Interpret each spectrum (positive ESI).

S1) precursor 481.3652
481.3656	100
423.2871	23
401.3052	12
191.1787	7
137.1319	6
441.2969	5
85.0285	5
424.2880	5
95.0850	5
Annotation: By mass alone: 137.1319 C10H17+, 95.0850 C7H11+, 85.0285 C4H5O2+. Formula candidates: C32H49O3+ (80% of fragment height); C30H50NaO3+ (80% of fragment height); C27H49N2O5+ (80% of fragment height). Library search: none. RT = 913 s

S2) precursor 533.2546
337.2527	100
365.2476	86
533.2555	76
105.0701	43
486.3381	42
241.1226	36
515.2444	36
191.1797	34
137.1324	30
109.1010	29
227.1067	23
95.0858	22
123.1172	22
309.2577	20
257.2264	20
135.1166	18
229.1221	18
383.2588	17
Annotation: Ion formula probably C33H33N4O3+. A better scan would help confirm this. Confidence 0.68. RT = 913 s.
Fragment ions: m/z 95.0858 C7H11+ | m/z 105.0701 C8H9+ | m/z 109.1010 C8H13+ | m/z 123.1172 C9H15+ | m/z 135.1166 C10H15+ | m/z 137.1324 C10H17+ | m/z 227.1067 C15H15O2+ | m/z 229.1221 C15H17O2+ | m/z 241.1226 C16H17O2+ | m/z 515.2444 C33H31N4O2+ (H2O lost) | m/z 533.2555 C33H33N4O3+ (precursor)

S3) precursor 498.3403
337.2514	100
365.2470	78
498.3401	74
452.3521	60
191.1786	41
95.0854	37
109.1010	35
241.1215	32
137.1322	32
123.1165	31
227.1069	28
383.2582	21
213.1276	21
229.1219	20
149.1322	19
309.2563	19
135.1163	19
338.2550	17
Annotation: By mass alone: 149.1322 C11H17+, 137.1322 C10H17+, 135.1163 C10H15+, 123.1165 C9H15+, 109.1010 C8H13+, 95.0854 C7H11+. Formula candidates: C27H48NO7+ (89% of fragment height). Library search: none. RT = 918 s

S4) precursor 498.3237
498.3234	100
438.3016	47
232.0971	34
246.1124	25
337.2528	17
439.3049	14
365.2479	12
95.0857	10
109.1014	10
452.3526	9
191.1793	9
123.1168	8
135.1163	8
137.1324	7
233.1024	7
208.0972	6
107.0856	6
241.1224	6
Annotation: Mass differences fit C2H4O2 to 438.3016. Formula candidates: C27H48NO5S+ (90% of fragment height); C30H44NO5+ (95% of fragment height). Top candidate: [M+H]+ of C27H47NO5S. Under C27H48NO5S+: fragment formulas: 438.3016 C25H44NO3S+, 246.1124 C14H16NO3+, 241.1224 C16H17O2+, 232.0971 C13H14NO3+, 208.0972 C11H14NO3+, 137.1324 C10H17+, 135.1163 C10H15+, 123.1168 C9H15+, 109.1014 C8H13+, 107.0856 C8H11+, 95.0857 C7H11+. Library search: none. RT = 924 s

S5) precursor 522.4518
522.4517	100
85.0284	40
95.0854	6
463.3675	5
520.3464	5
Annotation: Ion formula probably C32H60NO4+. Confidence 0.83. RT = 925 s.
Fragment ions: m/z 85.0284 C4H5O2+ | m/z 95.0854 C7H11+ | m/z 522.4517 C32H60NO4+ (precursor)

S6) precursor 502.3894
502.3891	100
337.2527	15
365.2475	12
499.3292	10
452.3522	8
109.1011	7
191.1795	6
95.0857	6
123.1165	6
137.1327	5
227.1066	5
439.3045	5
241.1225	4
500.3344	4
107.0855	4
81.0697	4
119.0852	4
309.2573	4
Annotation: Ion formula probably C31H52NO4+. A better scan would help confirm this. Confidence 0.70. RT = 928 s.
Fragment ions: m/z 81.0697 C6H9+ | m/z 95.0857 C7H11+ | m/z 107.0855 C8H11+ | m/z 109.1011 C8H13+ | m/z 119.0852 C9H11+ | m/z 123.1165 C9H15+ | m/z 137.1327 C10H17+ | m/z 227.1066 C15H15O2+ | m/z 241.1225 C16H17O2+ | m/z 309.2573 C23H33+ (C8H19NO4 lost) | m/z 452.3522 C30H46NO2+ (CH6O2 lost) | m/z 502.3891 C31H52NO4+ (precursor)

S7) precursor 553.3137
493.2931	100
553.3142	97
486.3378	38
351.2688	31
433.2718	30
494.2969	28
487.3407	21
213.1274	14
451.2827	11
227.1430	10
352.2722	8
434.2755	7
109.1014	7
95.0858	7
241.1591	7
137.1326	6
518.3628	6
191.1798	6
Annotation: Tentatively Heteronemin acetate, CC(=O)OC1CC2C3(C)CCC4C(C)(C)CCCC4(C)C3CC(OC(C)=O)C2(C)C2C1=COC2OC(C)=O or a related isomer (C31H46O7, [M+Na]+). Confidence 0.50. RT = 931 s.
Fragment ions: m/z 95.0858 C7H11+ | m/z 109.1014 C8H13+ | m/z 137.1326 C10H17+ | m/z 213.1274 C15H17O+ | m/z 227.1430 C16H19O+ | m/z 241.1591 C17H21O+ | m/z 351.2688 C25H35O+ | m/z 553.3142 C31H46NaO7+ (precursor)

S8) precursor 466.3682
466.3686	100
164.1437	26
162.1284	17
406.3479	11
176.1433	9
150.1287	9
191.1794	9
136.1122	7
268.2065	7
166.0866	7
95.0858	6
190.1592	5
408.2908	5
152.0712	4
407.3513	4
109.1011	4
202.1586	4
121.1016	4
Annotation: Ion C31H48NO2+, likely [M+H]+ of C31H47NO2; structure open. Confidence 0.85. RT = 932 s.
Candidates for C31H47NO2 [M+H]+, with the chance of each: CC(=O)OC1CC2C3(C)CCCC(C)(C)C3CCC2(C)C2C=Cc3cn(CC(C)C)cc3C12C: 22% | C=C(C)C1CCC2(C)C(CC=C3C4CC(C)(C)CCC4(C(=O)OC)CCC32C)C1(C)CCC#N: 4% | CC1(C)CCC2(C)CCC3(C)C(C(=O)CC4C5(C)Cc6cnoc6C(C)(C)C5CCC43C)C2C1: 4% | not listed: 70%
Fragment ions: m/z 95.0858 C7H11+ | m/z 109.1011 C8H13+ | m/z 121.1016 C9H13+ | m/z 136.1122 C9H14N+ | m/z 150.1287 C10H16N+ | m/z 152.0712 C8H10NO2+ | m/z 162.1284 C11H16N+ | m/z 164.1437 C11H18N+ | m/z 166.0866 C9H12NO2+ | m/z 176.1433 C12H18N+ | m/z 190.1592 C13H20N+ | m/z 202.1586 C14H20N+ | m/z 268.2065 C19H26N+ (C12H22O2 lost) | m/z 406.3479 C29H44N+ (C2H4O2 lost) | m/z 408.2908 C27H38NO2+ (C4H10 lost) | m/z 466.3686 C31H48NO2+ (precursor)

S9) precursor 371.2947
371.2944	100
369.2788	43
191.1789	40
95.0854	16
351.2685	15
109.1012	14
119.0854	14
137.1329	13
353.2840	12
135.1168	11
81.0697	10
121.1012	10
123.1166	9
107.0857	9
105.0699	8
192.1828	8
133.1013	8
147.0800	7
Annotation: Composition C25H39O2+; not identified further. Confidence 1.00. RT = 936 s.
Fragment ions: m/z 81.0697 C6H9+ | m/z 95.0854 C7H11+ | m/z 105.0699 C8H9+ | m/z 107.0857 C8H11+ | m/z 109.1012 C8H13+ | m/z 119.0854 C9H11+ | m/z 121.1012 C9H13+ | m/z 123.1166 C9H15+ | m/z 133.1013 C10H13+ | m/z 135.1168 C10H15+ | m/z 137.1329 C10H17+ | m/z 147.0800 C10H11O+ | m/z 353.2840 C25H37O+ (H2O lost) | m/z 371.2944 C25H39O2+ (precursor)

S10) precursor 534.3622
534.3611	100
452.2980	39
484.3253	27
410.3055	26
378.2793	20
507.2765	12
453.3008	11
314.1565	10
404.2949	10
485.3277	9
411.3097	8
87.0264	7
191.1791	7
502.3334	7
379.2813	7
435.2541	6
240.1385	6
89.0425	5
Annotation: Mass differences fit CH4O to 502.3334. Formula candidates: C31H52NO4S+ (88% of fragment height). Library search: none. RT = 938 s

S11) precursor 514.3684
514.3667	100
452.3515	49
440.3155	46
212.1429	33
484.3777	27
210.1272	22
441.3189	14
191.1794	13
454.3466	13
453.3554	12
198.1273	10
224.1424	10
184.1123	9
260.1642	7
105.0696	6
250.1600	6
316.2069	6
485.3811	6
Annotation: Ion C35H48NO2+, likely [M+H]+ of C35H47NO2; structure open. RT = 942 s

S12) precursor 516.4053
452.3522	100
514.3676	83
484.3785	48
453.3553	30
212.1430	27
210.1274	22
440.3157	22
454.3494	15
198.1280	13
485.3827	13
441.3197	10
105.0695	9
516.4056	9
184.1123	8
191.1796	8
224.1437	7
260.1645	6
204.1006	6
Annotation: Ion formula probably C32H54NO4+. Confidence 0.63. RT = 949 s.
Fragment ions: m/z 105.0695 C8H9+ | m/z 184.1123 C13H14N+ | m/z 198.1280 C14H16N+ | m/z 204.1006 C12H14NO2+ | m/z 210.1274 C15H16N+ | m/z 212.1430 C15H18N+ | m/z 224.1437 C16H18N+ | m/z 260.1645 C16H22NO2+ | m/z 452.3522 C30H46NO2+ (C2H8O2 lost) | m/z 484.3785 C31H50NO3+ (CH4O lost) | m/z 516.4056 C32H54NO4+ (precursor)

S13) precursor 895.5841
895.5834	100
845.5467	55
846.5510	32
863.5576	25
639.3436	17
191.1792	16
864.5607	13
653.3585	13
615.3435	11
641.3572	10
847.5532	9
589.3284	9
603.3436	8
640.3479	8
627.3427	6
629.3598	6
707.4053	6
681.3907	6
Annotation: Mass differences fit CH4O to 863.5576. No formula scored well. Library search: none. RT = 950 s

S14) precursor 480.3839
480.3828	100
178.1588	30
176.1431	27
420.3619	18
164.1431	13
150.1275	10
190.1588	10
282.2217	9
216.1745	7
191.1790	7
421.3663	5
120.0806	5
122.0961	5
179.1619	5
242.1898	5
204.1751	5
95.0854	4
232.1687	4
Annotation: Tentatively CCC(C)Cn1cc2c(c1)C1(C)C(OC(C)=O)CC3C4(C)CCCC(C)(C)C4CCC3(C)C1C=C2 or a related isomer (C32H49NO2, [M+H]+). Confidence 0.51. RT = 957 s.
Candidates for C32H49NO2 [M+H]+, with the chance of each: CCC(C)Cn1cc2c(c1)C1(C)C(OC(C)=O)CC3C4(C)CCCC(C)(C)C4CCC3(C)C1C=C2: 18% | CC(=O)OC1CCC2(C)C(CCC3(C)C2CC=C2C4CC(C)(C)CCC4(C#N)CCC23C)C1(C)C: 4% | C=C(C)C1CCC2(C#N)CCC3(C)C(CCC4C5(C)CCC(OC(C)=O)C(C)(C)C5CCC43C)C12: 3% | not listed: 75%
Fragment ions: m/z 95.0854 C7H11+ | m/z 120.0806 C8H10N+ | m/z 122.0961 C8H12N+ | m/z 150.1275 C10H16N+ | m/z 164.1431 C11H18N+ | m/z 176.1431 C12H18N+ | m/z 178.1588 C12H20N+ | m/z 190.1588 C13H20N+ | m/z 204.1751 C14H22N+ | m/z 216.1745 C15H22N+ | m/z 232.1687 C15H22NO+ | m/z 242.1898 C17H24N+ | m/z 282.2217 C20H28N+ (C12H22O2 lost) | m/z 420.3619 C30H46N+ (C2H4O2 lost) | m/z 480.3828 C32H50NO2+ (precursor)

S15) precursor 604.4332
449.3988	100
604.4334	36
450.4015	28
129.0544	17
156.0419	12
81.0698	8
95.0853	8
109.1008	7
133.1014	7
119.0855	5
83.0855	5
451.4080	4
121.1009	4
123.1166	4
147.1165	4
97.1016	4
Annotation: Ion C32H63NO7P+, likely [M+H]+ of C32H62NO7P; structure open. Likely class: Glycerophospholipids. Confidence 0.84. RT = 959 s.
Candidates for C32H62NO7P [M+H]+, with the chance of each: CCCCCCCCCCCCCCCCC=CCCC=CCCCC(=O)OCC(O)COP(=O)(O)OCCNC (in silico): 18% | not listed: 82%
Fragment ions: m/z 81.0698 C6H9+ | m/z 83.0855 C6H11+ | m/z 95.0853 C7H11+ | m/z 109.1008 C8H13+ | m/z 119.0855 C9H11+ | m/z 121.1009 C9H13+ | m/z 123.1166 C9H15+ | m/z 129.0544 C6H9O3+ | m/z 133.1014 C10H13+ | m/z 156.0419 C3H11NO4P+ | m/z 449.3988 C29H53O3+ (C3H10NO4P lost) | m/z 604.4334 C32H63NO7P+ (precursor)

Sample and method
Organism: Hyrtios (sponge)
Sample: extract: dichloromethane-methanol (1:1); setting: Solomon Islands; material: frozen sponge tissue; method: C18 reversed phase, positive ESI, Bruker ImpactII Qq-TOF
Dataset: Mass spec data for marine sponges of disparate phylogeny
